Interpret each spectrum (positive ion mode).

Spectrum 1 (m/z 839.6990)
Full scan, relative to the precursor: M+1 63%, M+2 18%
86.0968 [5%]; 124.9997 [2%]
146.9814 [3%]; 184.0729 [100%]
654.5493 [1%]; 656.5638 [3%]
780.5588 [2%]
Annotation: Ion C49H96N2O6P+, likely [M+H]+ of C49H95N2O6P; structure open. Elutes at 720 s. CE 25.

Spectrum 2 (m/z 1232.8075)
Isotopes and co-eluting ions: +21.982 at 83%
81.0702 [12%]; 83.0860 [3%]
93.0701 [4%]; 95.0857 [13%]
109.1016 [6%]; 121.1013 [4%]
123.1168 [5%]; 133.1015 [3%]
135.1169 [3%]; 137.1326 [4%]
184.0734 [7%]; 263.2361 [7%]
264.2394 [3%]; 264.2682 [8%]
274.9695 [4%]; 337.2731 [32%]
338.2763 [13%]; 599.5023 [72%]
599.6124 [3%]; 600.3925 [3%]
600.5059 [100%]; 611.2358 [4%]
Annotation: Fragments with one fitting formula: 109.1016 C8H13+, 95.0857 C7H11+, 81.0702 C6H9+. No confident formula. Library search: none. Elutes at 658 s. CE 25.

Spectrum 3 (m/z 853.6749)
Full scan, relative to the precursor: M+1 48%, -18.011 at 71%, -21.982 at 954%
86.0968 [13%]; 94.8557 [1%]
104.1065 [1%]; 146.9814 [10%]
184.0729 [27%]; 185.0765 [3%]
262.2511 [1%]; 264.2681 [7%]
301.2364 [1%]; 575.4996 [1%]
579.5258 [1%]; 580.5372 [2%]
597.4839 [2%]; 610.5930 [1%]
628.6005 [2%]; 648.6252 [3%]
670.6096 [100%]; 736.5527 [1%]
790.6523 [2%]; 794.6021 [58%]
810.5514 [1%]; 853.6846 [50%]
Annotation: Neutral losses: C3H9N to 794.6021. Fragments with one fitting formula: 86.0968 C5H12N+. No confident formula. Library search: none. Elutes at 681 s. CE 25.

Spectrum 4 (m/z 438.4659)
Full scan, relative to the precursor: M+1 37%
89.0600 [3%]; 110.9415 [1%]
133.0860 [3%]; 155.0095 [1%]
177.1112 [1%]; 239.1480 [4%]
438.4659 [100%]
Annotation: Fragments with one fitting formula: 133.0860 C6H13O3+, 89.0600 C4H9O2+. Often a marker: 133.0860 (polyethylene glycol unit), 89.0600 (polyethylene glycol unit); isomers are possible. No confident formula. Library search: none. Elutes at 661 s. CE 25.

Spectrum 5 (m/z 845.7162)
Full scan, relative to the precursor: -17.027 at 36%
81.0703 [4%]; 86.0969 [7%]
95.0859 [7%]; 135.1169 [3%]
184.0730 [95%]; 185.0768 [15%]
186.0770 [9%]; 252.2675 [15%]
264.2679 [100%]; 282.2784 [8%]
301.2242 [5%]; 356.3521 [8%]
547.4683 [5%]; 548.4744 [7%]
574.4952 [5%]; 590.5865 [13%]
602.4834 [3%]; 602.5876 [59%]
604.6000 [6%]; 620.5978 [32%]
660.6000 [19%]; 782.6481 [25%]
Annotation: Fragments with one fitting formula: 95.0859 C7H11+, 86.0969 C5H12N+. No confident formula. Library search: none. Elutes at 725 s. CE 25.

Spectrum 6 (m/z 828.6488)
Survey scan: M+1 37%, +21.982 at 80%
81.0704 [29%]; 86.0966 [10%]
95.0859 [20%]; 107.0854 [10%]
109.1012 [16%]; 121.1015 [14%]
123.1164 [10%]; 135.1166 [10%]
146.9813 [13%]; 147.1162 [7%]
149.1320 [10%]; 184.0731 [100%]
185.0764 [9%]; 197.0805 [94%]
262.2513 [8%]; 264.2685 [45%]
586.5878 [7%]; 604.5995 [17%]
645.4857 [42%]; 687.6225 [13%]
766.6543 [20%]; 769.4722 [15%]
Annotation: Ion formula C47H91NO8P+; adduct and structure open. This scan alone may not settle the call. Elutes at 739 s. CE 25.

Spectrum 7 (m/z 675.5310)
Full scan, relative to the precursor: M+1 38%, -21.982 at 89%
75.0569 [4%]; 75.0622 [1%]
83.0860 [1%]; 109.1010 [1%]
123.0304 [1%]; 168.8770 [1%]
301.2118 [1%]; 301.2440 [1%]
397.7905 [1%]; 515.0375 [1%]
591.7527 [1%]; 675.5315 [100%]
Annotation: Ion formula probably C43H72NaO4+. This ion alone may not settle the call. Elutes at 691 s. CE 25.

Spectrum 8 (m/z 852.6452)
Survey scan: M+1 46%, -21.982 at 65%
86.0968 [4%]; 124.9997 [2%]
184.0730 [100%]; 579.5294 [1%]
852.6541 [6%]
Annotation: Ion formula probably C49H91NO8P+. Elutes at 667 s. CE 25.

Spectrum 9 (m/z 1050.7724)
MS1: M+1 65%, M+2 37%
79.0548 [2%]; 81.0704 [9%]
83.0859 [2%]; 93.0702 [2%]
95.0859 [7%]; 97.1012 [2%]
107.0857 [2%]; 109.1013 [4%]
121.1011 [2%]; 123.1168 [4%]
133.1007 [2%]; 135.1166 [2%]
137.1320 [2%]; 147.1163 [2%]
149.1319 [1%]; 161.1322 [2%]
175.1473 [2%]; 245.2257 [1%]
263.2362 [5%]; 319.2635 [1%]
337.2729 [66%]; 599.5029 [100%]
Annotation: Fragments with one fitting formula: 95.0859 C7H11+, 81.0704 C6H9+. No confident formula. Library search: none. Elutes at 736 s. CE 25.

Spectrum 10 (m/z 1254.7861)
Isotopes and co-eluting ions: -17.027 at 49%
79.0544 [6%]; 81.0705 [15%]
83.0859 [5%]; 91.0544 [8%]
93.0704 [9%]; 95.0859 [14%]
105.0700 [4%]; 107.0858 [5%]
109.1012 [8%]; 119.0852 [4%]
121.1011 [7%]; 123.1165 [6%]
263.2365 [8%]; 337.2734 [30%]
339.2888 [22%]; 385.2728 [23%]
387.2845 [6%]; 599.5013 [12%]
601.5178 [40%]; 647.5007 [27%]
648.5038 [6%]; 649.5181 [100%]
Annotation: Fragments with one fitting formula: 109.1012 C8H13+, 95.0859 C7H11+, 93.0704 C7H9+, 91.0544 C7H7+, 81.0705 C6H9+. No confident formula. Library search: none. Elutes at 670 s. CE 25.

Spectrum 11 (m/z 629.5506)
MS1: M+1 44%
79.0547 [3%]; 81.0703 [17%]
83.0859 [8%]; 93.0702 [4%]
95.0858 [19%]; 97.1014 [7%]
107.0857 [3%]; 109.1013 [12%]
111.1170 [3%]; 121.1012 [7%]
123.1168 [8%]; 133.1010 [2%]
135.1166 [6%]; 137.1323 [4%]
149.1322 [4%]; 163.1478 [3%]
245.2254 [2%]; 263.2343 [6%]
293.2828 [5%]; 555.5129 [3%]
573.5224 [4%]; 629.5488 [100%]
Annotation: Ion formula probably C41H73O4+. Elutes at 732 s. CE 25.

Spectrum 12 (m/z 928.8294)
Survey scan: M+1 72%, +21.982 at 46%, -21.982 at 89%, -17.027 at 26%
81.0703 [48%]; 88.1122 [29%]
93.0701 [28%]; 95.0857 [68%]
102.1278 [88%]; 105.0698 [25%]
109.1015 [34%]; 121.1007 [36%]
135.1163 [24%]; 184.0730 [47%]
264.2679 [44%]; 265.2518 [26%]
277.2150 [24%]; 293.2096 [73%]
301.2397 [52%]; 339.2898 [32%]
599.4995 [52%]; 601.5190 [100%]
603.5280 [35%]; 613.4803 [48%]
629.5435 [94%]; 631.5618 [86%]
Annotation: Fragments with one fitting formula: 121.1007 C9H13+, 109.1015 C8H13+, 102.1278 C6H16N+, 95.0857 C7H11+, 81.0703 C6H9+. No confident formula. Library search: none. Elutes at 738 s. CE 25.

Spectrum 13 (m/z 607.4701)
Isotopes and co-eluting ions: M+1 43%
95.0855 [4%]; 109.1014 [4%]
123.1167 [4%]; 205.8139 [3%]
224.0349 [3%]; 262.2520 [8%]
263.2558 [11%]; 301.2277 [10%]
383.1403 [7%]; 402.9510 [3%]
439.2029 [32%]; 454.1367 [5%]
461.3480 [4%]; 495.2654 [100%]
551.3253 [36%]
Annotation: Ion formula C35H68KO5+; adduct and structure open. This ion alone may not settle the call. Much of the strong signal is not assigned to this ion. Elutes at 712 s. CE 25.

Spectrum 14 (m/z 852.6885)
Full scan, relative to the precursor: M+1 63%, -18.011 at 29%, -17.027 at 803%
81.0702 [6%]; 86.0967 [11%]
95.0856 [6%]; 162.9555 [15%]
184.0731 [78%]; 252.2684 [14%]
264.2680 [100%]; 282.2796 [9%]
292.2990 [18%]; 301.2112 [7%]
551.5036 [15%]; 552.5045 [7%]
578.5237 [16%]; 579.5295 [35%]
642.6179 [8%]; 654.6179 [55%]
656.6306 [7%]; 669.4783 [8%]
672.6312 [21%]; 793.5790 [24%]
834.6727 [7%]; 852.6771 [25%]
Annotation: Ion formula probably C47H96N3NaO6P+. This ion alone may not settle the call. Elutes at 726 s. CE 25.

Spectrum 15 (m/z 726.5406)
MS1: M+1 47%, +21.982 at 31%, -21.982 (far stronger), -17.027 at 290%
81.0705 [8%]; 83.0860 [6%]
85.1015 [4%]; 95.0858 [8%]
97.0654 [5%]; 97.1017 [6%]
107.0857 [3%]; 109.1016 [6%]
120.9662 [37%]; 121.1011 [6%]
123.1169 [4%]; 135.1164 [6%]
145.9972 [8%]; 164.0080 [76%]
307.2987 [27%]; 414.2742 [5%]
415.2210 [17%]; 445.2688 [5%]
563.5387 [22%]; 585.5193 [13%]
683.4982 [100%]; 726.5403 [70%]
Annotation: Ion C39H78NNaO7P+, likely [M+Na]+ of C39H78NO7P; structure open. Likely class: Glycerophospholipids. Elutes at 703 s. CE 25.

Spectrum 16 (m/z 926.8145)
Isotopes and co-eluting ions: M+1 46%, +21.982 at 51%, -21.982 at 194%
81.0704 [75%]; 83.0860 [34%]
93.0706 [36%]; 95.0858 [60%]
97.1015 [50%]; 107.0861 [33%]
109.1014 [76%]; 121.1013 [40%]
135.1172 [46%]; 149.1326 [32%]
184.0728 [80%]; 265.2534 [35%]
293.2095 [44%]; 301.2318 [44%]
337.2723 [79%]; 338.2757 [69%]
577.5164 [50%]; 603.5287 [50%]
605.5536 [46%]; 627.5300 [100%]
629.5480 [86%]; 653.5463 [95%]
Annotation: Fragments with one fitting formula: 135.1172 C10H15+, 109.1014 C8H13+, 97.1015 C7H13+, 95.0858 C7H11+, 81.0704 C6H9+. No confident formula. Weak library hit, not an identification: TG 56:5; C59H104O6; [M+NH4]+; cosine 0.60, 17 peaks. Elutes at 684 s. CE 25.

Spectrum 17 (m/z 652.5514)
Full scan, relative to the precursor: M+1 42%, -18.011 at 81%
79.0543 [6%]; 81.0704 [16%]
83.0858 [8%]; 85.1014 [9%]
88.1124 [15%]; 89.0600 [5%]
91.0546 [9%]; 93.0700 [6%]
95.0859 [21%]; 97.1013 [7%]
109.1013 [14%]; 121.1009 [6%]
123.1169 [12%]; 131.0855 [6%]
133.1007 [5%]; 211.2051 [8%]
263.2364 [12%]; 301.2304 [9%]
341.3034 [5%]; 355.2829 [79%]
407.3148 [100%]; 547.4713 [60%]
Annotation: Ion formula probably C39H74NO6+. Elutes at 696 s. CE 25.

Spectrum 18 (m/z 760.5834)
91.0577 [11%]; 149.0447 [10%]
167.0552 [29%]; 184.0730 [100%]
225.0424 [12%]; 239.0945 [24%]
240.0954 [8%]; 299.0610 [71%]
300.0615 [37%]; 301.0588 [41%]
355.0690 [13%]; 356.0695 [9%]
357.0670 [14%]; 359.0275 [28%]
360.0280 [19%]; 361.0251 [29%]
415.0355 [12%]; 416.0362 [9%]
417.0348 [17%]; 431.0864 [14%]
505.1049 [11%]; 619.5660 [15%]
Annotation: Ion formula probably C42H83NO8P+. The spectrum may be mixed. Elutes at 702 s. CE 25.

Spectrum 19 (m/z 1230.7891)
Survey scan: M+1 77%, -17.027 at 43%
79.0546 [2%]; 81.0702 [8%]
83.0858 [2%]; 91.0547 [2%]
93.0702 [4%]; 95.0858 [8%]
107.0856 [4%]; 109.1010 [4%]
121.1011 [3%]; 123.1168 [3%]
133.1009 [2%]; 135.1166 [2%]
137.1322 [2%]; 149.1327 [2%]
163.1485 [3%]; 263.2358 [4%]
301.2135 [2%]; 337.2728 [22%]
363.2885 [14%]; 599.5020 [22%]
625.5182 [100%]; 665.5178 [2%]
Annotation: Fragments with one fitting formula: 95.0858 C7H11+, 81.0702 C6H9+. No confident formula. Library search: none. Elutes at 668 s. CE 25.

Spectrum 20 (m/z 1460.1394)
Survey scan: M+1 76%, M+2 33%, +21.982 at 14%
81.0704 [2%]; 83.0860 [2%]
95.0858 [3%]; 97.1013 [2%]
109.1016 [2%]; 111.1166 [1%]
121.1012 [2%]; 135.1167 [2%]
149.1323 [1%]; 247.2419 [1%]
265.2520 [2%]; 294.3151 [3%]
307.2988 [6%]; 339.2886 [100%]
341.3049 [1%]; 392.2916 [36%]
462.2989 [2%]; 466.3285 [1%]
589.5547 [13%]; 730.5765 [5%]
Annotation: Probably PE O-36:2, C41H80NO7P, as [2M+H]+. This ion alone may not settle the call. Elutes at 708 s. CE 25.

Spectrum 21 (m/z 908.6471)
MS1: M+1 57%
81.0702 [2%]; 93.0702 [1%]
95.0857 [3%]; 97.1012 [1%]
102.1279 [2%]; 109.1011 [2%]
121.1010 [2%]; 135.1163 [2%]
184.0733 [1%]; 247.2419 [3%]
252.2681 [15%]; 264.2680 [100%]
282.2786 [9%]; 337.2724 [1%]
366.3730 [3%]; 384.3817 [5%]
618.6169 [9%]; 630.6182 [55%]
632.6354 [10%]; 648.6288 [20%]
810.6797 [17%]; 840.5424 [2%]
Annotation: [M+H]+ of C48H93NO12S; a weak lead is CCCCCCCCCCCCCC=CC(O)C(COC1OC(CO)C(O)C(O)C1OS(=O)(=O)O)NC(=O)C(O)CCCCCCCCCCCCCCCCCCCCCC or something close to it. Elutes at 678 s. CE 25.

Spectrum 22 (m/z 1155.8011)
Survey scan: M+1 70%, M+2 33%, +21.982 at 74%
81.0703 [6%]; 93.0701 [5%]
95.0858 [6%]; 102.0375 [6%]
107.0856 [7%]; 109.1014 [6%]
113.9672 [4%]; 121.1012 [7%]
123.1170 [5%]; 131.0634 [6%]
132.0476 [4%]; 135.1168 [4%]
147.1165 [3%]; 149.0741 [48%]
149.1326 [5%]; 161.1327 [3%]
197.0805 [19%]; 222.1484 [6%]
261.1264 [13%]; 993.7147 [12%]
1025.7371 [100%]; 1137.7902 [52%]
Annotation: Fragments with one fitting formula: 121.1012 C9H13+, 109.1014 C8H13+, 107.0856 C8H11+, 95.0858 C7H11+, 81.0703 C6H9+. No confident formula. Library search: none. Elutes at 695 s. CE 25.

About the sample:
Sample origin: Mus musculus
Acquired on: Thermo Q Exactive Plus Orbitrap
Study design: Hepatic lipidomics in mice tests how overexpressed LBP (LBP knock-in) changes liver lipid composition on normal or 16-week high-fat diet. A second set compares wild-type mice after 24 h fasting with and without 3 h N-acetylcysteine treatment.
Genotype: wild type
Treatment: 24 h fasting then N-acetylcysteine
Time: 3 h NAC
Material: liver
Method: positive mode, reversed phase C18
Title: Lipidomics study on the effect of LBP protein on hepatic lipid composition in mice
